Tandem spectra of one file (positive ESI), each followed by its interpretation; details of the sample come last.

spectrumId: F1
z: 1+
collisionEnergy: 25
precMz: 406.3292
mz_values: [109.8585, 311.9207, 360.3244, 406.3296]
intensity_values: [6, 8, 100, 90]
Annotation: Tentative composition C23H45NNaO3+. (p = 0.68). Elutes at 7.0 min.
Peak formulas, by exact mass: 406.3296 C23H45NNaO3+ (precursor) | 360.3244 C22H43NNaO+ (CH2O2 lost)

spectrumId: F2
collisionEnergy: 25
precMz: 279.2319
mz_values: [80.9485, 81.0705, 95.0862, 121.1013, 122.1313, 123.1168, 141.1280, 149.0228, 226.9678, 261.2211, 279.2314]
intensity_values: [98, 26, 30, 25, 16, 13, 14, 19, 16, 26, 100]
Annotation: Small ions: 141.1280 C9H17O+, 121.1013 C9H13+, 95.0862 C7H11+, 81.0705 C6H9+. Elutes at 6.9 min.

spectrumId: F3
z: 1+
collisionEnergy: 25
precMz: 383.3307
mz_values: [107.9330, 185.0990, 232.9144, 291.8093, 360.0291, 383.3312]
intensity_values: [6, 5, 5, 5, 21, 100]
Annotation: Tentative composition C27H43O+. This scan alone may not settle the call. Elutes at 7.0 min.

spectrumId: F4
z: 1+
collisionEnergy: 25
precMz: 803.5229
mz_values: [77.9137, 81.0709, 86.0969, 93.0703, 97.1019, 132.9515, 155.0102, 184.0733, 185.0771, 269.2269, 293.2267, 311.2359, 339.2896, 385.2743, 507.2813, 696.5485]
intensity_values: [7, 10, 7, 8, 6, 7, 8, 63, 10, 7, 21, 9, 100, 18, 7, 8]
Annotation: Small ions: 97.1019 C7H13+, 93.0703 C7H9+, 86.0969 C5H12N+. Elutes at 6.9 min.

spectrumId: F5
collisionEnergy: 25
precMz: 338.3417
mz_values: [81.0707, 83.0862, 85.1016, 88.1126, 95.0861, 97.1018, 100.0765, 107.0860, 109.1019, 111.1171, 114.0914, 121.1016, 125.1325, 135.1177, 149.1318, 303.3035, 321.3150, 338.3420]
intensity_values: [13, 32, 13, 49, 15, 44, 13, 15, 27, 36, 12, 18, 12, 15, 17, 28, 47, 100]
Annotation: C22H44NO+; most likely C22H43NO as [M+H]+. No structure assigned. (p = 0.92). Elutes at 6.8 min.
Peak formulas, by exact mass: 338.3420 C22H44NO+ (precursor) | 135.1177 C10H15+ | 125.1325 C9H17+ | 121.1016 C9H13+ | 114.0914 C6H12NO+ | 111.1171 C8H15+ | 109.1019 C8H13+ | 107.0860 C8H11+ | 100.0765 C5H10NO+ | 97.1018 C7H13+ | 95.0861 C7H11+ | 88.1126 C5H14N+ | 85.1016 C6H13+ | 83.0862 C6H11+ | 81.0707 C6H9+

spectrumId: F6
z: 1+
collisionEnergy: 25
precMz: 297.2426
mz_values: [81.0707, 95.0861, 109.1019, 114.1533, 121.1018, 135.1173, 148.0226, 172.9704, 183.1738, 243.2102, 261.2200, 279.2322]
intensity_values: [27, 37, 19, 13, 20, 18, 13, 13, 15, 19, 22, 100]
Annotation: Composition C18H33O3+; not identified further. Elutes at 6.9 min.

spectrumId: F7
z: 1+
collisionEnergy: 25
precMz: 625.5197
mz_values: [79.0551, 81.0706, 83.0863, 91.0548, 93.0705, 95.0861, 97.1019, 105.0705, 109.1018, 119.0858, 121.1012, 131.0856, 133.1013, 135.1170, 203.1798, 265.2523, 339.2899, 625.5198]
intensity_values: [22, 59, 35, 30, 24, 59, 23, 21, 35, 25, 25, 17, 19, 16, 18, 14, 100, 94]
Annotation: Composition C41H69O4+; not identified further. (p = 0.98). Elutes at 7.1 min.
Peak formulas, by exact mass: 625.5198 C41H69O4+ (precursor) | 203.1798 C15H23+ | 135.1170 C10H15+ | 133.1013 C10H13+ | 131.0856 C10H11+ | 121.1012 C9H13+ | 119.0858 C9H11+ | 109.1018 C8H13+ | 105.0705 C8H9+ | 97.1019 C7H13+ | 95.0861 C7H11+ | 93.0705 C7H9+ | 91.0548 C7H7+ | 83.0863 C6H11+ | 81.0706 C6H9+ | 79.0551 C6H7+

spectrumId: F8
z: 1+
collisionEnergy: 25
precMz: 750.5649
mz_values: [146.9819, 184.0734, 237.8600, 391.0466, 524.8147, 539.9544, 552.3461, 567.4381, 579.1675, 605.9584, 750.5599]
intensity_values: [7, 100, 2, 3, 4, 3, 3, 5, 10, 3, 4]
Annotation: C40H81NO9P+; most likely C40H80NO9P as [M+H]+. No structure assigned. Likely class: Glycerophospholipids. (p = 0.75). Elutes at 6.7 min.
Structure candidates for C40H81NO9P [M]+, most likely first: CCCCCCCCCCCCCCCC(=O)OC(C(=O)CCCCCCCCCCCCCCC)C(COP(=O)(O)OCC[N+](C)(C)C)OO 0.09 | none of these 0.91
Peak formulas, by exact mass: 750.5599 C40H81NO9P+ (precursor) | 184.0734 C5H15NO4P+

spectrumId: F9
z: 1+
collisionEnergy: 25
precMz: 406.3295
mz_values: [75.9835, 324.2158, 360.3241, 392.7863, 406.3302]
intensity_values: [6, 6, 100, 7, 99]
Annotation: Tentative composition C23H45NNaO3+. Elutes at 6.9 min.

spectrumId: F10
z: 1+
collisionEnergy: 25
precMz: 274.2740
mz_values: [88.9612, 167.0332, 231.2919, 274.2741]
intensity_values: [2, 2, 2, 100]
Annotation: Tentative composition C16H36NO2+. Elutes at 6.7 min.

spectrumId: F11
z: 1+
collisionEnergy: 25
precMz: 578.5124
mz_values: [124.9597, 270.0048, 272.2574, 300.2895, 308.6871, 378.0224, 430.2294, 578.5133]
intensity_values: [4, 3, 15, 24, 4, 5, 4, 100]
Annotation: Tentative composition C34H69NNaO4+. This ion alone may not settle the call. Elutes at 7.0 min.

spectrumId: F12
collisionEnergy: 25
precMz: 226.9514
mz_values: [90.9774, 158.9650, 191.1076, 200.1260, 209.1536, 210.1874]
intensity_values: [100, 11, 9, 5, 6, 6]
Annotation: Reads as salt cluster ion (C3HO4F3Na3+). (p = 0.97). Elutes at 6.9 min.

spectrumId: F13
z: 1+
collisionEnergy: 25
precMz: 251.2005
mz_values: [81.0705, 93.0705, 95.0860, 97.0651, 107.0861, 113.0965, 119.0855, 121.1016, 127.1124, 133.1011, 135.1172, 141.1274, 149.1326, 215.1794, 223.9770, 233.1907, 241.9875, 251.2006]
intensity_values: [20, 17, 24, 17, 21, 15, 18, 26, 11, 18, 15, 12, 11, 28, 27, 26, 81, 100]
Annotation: Composition C16H27O2+; not identified further. (p = 0.91). Elutes at 6.8 min.
Peak formulas, by exact mass: 251.2006 C16H27O2+ (precursor) | 233.1907 C16H25O+ (H2O lost) | 149.1326 C11H17+ | 141.1274 C9H17O+ | 135.1172 C10H15+ | 133.1011 C10H13+ | 127.1124 C8H15O+ | 121.1016 C9H13+ | 119.0855 C9H11+ | 113.0965 C7H13O+ | 107.0861 C8H11+ | 97.0651 C6H9O+ | 95.0860 C7H11+ | 93.0705 C7H9+ | 81.0705 C6H9+

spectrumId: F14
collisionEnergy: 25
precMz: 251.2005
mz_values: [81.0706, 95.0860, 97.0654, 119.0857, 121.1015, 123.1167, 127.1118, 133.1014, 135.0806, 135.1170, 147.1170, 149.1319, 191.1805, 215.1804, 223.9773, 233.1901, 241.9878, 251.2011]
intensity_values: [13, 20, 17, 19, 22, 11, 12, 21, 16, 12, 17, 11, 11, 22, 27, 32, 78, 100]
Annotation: Composition C16H27O2+; not identified further. (p = 0.91). Elutes at 7.0 min.
Peak formulas, by exact mass: 251.2011 C16H27O2+ (precursor) | 215.1804 C16H23+ (2 H2O lost) | 191.1805 C14H23+ (C2H4O2 lost) | 147.1170 C11H15+ | 135.1170 C10H15+ | 135.0806 C9H11O+ | 133.1014 C10H13+ | 127.1118 C8H15O+ | 123.1167 C9H15+ | 121.1015 C9H13+ | 119.0857 C9H11+ | 97.0654 C6H9O+ | 95.0860 C7H11+ | 81.0706 C6H9+

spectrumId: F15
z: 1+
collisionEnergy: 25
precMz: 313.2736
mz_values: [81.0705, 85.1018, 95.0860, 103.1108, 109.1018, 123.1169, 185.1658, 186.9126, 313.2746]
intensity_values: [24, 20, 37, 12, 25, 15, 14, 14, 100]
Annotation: Composition C19H37O3+; not identified further. (p = 1.00). Elutes at 6.8 min.
Peak formulas, by exact mass: 313.2746 C19H37O3+ (precursor) | 123.1169 C9H15+ | 109.1018 C8H13+ | 95.0860 C7H11+ | 85.1018 C6H13+ | 81.0705 C6H9+

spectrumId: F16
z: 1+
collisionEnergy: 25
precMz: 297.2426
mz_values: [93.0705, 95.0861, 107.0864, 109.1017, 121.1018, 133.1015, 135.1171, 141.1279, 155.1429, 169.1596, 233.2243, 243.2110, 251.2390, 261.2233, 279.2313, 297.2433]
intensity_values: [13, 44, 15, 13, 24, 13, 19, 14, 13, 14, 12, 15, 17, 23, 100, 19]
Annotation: Composition C18H33O3+; not identified further. (p = 1.00). Elutes at 6.8 min.
Peak formulas, by exact mass: 297.2433 C18H33O3+ (precursor) | 261.2233 C18H29O+ (2 H2O lost) | 251.2390 C17H31O+ (CH2O2 lost) | 243.2110 C18H27+ (3 H2O lost) | 169.1596 C11H21O+ | 155.1429 C10H19O+ | 141.1279 C9H17O+ | 135.1171 C10H15+ | 133.1015 C10H13+ | 121.1018 C9H13+ | 109.1017 C8H13+ | 107.0864 C8H11+ | 95.0861 C7H11+ | 93.0705 C7H9+

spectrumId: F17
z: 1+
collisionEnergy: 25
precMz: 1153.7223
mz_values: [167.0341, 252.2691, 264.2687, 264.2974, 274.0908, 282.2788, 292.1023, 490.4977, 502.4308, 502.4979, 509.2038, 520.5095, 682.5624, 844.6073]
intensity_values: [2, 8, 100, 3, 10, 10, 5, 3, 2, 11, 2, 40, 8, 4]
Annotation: Composition C57H105N2O21+; not identified further. Elutes at 6.7 min.

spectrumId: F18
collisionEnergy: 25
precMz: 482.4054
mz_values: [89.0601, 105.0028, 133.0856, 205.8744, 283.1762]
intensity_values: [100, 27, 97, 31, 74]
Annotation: C25H56NO7+; most likely C25H52O7 as [M+NH4]+. No structure assigned. Likely class: Organooxygen compounds. This scan alone may not settle the call. (p = 0.91). Elutes at 7.0 min.
Structure candidates for C25H52O7 [M+NH4]+, most likely first: CCCCCCCCCCCCCOCCOCCOCCOCCOCCOCCO 0.23 | CCCCCCCCCCCC(C)OCCOCCOCCOCCOCCOCCO (in silico) 0.05 | none of these 0.72
Peak formulas, by exact mass: 283.1762 C12H27O7+

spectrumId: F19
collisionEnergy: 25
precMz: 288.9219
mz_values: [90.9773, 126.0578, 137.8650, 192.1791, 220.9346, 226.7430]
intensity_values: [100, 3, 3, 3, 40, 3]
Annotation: Likely inorganic or metal-containing ion. (p = 0.65). Elutes at 7.0 min.

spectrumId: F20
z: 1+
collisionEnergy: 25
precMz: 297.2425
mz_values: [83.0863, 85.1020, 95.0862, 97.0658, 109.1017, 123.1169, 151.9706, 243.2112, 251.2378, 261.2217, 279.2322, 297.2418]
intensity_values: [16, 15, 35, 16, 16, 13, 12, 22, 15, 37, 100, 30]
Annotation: Composition C18H33O3+; not identified further. (p = 1.00). Elutes at 7.1 min.
Peak formulas, by exact mass: 297.2418 C18H33O3+ (precursor) | 261.2217 C18H29O+ (2 H2O lost) | 251.2378 C17H31O+ (CH2O2 lost) | 243.2112 C18H27+ (3 H2O lost) | 123.1169 C9H15+ | 109.1017 C8H13+ | 97.0658 C6H9O+ | 95.0862 C7H11+ | 85.1020 C6H13+ | 83.0863 C6H11+

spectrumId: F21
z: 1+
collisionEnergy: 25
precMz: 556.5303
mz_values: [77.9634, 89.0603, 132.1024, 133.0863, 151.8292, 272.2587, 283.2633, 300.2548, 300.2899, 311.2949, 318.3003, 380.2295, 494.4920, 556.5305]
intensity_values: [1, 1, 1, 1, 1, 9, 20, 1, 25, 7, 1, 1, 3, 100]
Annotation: Tentative composition C34H70NO4+. Elutes at 7.0 min.

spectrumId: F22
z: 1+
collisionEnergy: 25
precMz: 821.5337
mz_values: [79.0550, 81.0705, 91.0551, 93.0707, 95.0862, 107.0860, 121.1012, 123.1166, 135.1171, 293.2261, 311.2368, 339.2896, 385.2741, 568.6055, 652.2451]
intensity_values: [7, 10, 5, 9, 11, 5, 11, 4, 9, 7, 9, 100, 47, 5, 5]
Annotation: Tentative composition C46H78O10P+. Elutes at 6.7 min.

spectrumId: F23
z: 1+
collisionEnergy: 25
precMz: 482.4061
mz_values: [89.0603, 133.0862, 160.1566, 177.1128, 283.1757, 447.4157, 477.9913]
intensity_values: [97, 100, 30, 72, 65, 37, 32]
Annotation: Tentatively CCCCCCCCCCCCCOCCOCCOCCOCCOCCOCCO or a related isomer (C25H52O7, [M+NH4]+). Likely class: Organooxygen compounds. (p = 0.52). Elutes at 6.8 min.
Structure candidates for C25H52O7 [M+NH4]+, most likely first: CCCCCCCCCCCCCOCCOCCOCCOCCOCCOCCO 0.31 | none of these 0.69
Peak formulas, by exact mass: 283.1757 C12H27O7+

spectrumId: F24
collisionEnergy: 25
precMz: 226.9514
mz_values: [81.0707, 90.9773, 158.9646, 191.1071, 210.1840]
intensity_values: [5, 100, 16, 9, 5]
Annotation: Reads as salt cluster ion (C3HO4F3Na3+). (p = 0.97). Elutes at 7.1 min.

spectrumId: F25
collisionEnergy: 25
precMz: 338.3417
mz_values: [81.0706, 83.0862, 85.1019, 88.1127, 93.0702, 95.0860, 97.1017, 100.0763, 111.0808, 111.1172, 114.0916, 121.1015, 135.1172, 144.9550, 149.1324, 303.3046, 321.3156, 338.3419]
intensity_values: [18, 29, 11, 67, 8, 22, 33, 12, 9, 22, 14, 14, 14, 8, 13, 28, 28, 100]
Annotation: C22H44NO+; most likely C22H43NO as [M+H]+. No structure assigned. Likely class: Fatty Acyls. (p = 0.89). Elutes at 7.0 min.
Peak formulas, by exact mass: 338.3419 C22H44NO+ (precursor) | 149.1324 C11H17+ | 135.1172 C10H15+ | 121.1015 C9H13+ | 114.0916 C6H12NO+ | 111.1172 C8H15+ | 111.0808 C7H11O+ | 100.0763 C5H10NO+ | 97.1017 C7H13+ | 95.0860 C7H11+ | 93.0702 C7H9+ | 88.1127 C5H14N+ | 85.1019 C6H13+ | 83.0862 C6H11+ | 81.0706 C6H9+

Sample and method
Organism: Homo sapiens
Instrument: Thermo Q Exactive Orbitrap
This injection: genotype: STBD1 knockdown (shSTBD1); method: positive ion mode; extract: methanol-chloroform lipid extraction; medium: DMEM with 10% fetal bovine serum; strain: RCC4; material: renal cancer cells
Data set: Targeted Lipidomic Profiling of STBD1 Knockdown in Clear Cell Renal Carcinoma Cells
